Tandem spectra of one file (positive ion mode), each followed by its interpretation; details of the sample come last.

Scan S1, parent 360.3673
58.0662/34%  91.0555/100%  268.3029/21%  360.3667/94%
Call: Small ions: 91.0555 C7H7+, 58.0662 C3H8N+. Often a marker: 91.0555 (benzyl or tropylium); isomers are possible. No confident formula. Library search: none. RT 7.5 min.

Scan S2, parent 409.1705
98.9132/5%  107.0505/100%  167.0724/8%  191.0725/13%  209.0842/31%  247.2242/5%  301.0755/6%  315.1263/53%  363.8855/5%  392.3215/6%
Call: Tentative formulas, best first: C22H25N4O2S+ (score 0.14, explains 78%). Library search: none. RT 6.5 min.

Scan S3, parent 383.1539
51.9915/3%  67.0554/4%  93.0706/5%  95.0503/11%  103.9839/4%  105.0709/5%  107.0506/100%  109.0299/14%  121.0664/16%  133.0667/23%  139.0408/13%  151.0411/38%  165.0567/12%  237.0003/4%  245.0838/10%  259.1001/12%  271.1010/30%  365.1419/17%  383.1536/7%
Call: Neutral losses: H2O to 365.1419. Tentative formulas, best first: C20H23N4O2S+ (score 0.51, explains 95%). The first would be C20H22N4O2S as [M+H]+. Under C20H23N4O2S+: fragment formulas: 365.1419 C20H21N4OS+, 271.1010 C14H15N4S+, 259.1001 C13H15N4S+, 105.0709 C8H9+, 95.0503 C6H7O+, 93.0706 C7H9+. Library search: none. RT 5.4 min.

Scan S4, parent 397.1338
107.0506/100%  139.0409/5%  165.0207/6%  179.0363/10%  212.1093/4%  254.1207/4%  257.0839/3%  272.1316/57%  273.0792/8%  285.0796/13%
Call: Tentative formulas, best first: C19H23ClFN2O4+ (score 0.36, explains 100%). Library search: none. RT 5.6 min.

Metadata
Organism or sample type: Mus musculus
MS platform: Q Exactive
Study: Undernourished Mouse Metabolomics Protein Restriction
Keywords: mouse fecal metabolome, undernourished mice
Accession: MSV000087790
